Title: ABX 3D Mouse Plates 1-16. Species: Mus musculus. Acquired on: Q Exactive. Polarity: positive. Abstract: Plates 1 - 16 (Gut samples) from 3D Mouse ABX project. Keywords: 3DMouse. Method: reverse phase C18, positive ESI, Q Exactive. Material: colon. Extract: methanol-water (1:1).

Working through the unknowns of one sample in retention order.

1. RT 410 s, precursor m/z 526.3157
57.0704|132 C4H9+;60.0449|76 C2H6NO+;60.0813|57 C3H10N+;71.0859|89 C5H11+;81.0701|51 C6H9+;85.1014|75 C6H13+;86.0966|253 C5H12N+;87.1000|63;88.0395|399 C3H6NO2+;95.0857|83 C7H11+;97.1013|48 C7H13+;98.9843|80 H4O4P+;104.1071|920 C5H14NO+;105.1103|245;106.0500|209 C3H8NO3+;125.0001|97 C2H6O4P+;155.0106|211 C3H8O5P+;184.0736|999 C5H15NO4P+;185.0770|260;341.3056|684 C21H41O3+ loss of C3H8NO6P;342.3088|70;354.3004|69 C21H40NO3+ loss of C3H9O6P;421.2718|77 C21H42O6P+ loss of C3H7NO3;507.3641|55
-> Tentatively the lipid LPS 18:0 (C24H48NO9P, [M+H]+). Confidence 0.66.

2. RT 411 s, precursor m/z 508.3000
86.0965|149 C5H12N+;88.0395|999 C3H6NO2+;95.0859|42 C7H11+;104.1070|408 C5H14NO+;125.0008|45 C2H6O4P+;131.9786|41;155.0100|293 C3H8O5P+;403.4823|51
-> Best ion formula, uncertain: C24H47NO8P+. Likely class: Glycerophospholipids. Confidence 0.81.

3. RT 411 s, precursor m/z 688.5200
76.0937|41;84.0809|51;86.0967|168;89.0599|999 C4H9O2+;99.8683|46;120.0816|92;133.0861|641 C6H13O3+;177.1124|197 C8H17O4+;296.8096|50;543.7424|56
-> Ion C34H74NO12+, likely [M+NH4]+ of C34H70O12; structure open. Likely class: Organooxygen compounds. Confidence 0.84.
Possible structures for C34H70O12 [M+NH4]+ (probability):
- CCCCCCCCCCCCOCCOCCOCCOCCOCCOCCOCCOCCOCCOCCOCCO: 0.36
- CCCCCCCCCCC(C)OCCOCCOCCOCCOCCOCCOCCOCCOCCOCCOCCO (in silico): 0.04
- other: 0.60

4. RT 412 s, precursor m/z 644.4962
87.0444|48 C4H7O2+;89.0598|999 C4H9O2+;133.0862|759 C6H13O3+;177.1126|173 C8H17O4+
-> Tentatively CCCCCCCCCCCCOCCOCCOCCOCCOCCOCCOCCOCCOCCOCCO or a related isomer (C32H66O11, [M+NH4]+). Likely class: Organooxygen compounds. Confidence 0.64.
Possible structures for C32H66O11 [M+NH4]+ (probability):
- CCCCCCCCCCCCOCCOCCOCCOCCOCCOCCOCCOCCOCCOCCO: 0.64
- other: 0.36

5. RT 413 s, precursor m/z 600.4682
86.0969|49;87.0442|47 C4H7O2+;89.0599|999 C4H9O2+;133.0862|673 C6H13O3+;177.1125|118 C8H17O4+;184.0731|51;313.1560|117;415.2551|98 C18H39O10+ loss of C12H27N
-> Likely Polidocanol, CCCCCCCCCCCCOCCOCCOCCOCCOCCOCCOCCOCCOCCO or a close isomer (C30H62O10, [M+NH4]+). Likely class: Organooxygen compounds. Confidence 0.86.
Possible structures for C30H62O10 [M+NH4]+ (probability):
- Polidocanol, CCCCCCCCCCCCOCCOCCOCCOCCOCCOCCOCCOCCOCCO: 0.86
- other: 0.14

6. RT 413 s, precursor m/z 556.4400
89.0599|999 C4H9O2+;110.8470|47;133.0862|514 C6H13O3+;177.1126|166 C8H17O4+;322.2435|55;371.2294|87 C16H35O9+ loss of C12H27N
-> Likely Octaethylene glycol monododecyl ether, CCCCCCCCCCCCOCCOCCOCCOCCOCCOCCOCCOCCO or a close isomer (C28H58O9, [M+NH4]+). Likely class: Organooxygen compounds. Confidence 0.74.
Possible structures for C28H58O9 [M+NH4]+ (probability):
- Octaethylene glycol monododecyl ether, CCCCCCCCCCCCOCCOCCOCCOCCOCCOCCOCCOCCO: 0.74
- other: 0.26

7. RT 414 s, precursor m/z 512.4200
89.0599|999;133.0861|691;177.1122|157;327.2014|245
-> Low-mass fragments fit 133.0861 C6H13O3+, 89.0599 C4H9O2+. Often a marker: 133.0861 (polyethylene glycol unit), 89.0599 (polyethylene glycol unit); isomers are possible.

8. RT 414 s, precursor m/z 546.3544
86.0966|152 C5H12N+;104.1071|999 C5H14NO+;146.9822|221 C2H5NaO4P+;487.2792|338 C23H45NaO7P+ loss of C3H9N;488.2829|125
-> Ion C26H54NNaO7P+, likely [M+Na]+ of C26H54NO7P; structure open. Likely class: Glycerophospholipids. Confidence 0.97.

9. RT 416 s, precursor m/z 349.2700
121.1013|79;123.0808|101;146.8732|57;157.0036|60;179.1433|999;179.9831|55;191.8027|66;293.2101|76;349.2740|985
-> Low-mass fragments fit 123.0808 C8H11O+, 121.1013 C9H13+.

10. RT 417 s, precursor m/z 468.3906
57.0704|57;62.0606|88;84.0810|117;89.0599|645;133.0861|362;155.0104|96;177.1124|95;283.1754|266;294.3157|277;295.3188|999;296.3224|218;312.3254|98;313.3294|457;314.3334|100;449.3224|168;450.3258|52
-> Best ion formula, uncertain: C24H54NO7+. A better scan would help confirm this.

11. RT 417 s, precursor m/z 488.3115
120.9664|49;176.9922|400 C3H7NaO5P+;427.2560|41;445.2700|999 C21H43NaO6P+ loss of C2H5N;446.2752|106;488.3122|146 C23H48NNaO6P+ (precursor)
-> Probably LPE O-18:1, C23H48NO6P, as [M+Na]+. Confidence 0.72.

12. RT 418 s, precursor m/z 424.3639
52.9733|52;71.0859|61 C5H11+;81.0121|83;89.0598|999;133.0861|799;169.1675|81;177.1120|125;239.1491|791 C10H23O6+ loss of C12H27N
-> Likely Laureth-5, CCCCCCCCCCCCOCCOCCOCCOCCOCCO or a close isomer (C22H46O6, [M+NH4]+). Likely class: Organooxygen compounds. Confidence 0.77.
Possible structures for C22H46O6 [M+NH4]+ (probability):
- Laureth-5, CCCCCCCCCCCCOCCOCCOCCOCCOCCO: 0.48
- CCCCCCCCCCC(C)OCCOCCOCCOCCOCCO: 0.17
- CCCCCCCCCC(CC)OCCOCCOCCOCCOCCO: 0.09
- CCCCCCCC(CCCC)OCCOCCOCCOCCOCCO: 0.04
- other: 0.22

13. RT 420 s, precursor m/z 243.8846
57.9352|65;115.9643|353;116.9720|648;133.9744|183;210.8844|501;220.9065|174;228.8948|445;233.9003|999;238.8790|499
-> Likely inorganic or metal-containing ion. Confidence 0.80.

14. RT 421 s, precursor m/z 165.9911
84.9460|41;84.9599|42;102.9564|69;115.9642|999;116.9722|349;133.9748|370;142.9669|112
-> Likely inorganic or metal-containing ion. Confidence 0.80.

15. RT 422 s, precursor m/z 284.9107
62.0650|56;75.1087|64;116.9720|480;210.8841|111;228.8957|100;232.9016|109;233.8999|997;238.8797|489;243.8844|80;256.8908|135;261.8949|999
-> Likely inorganic or metal-containing ion. Confidence 0.80.
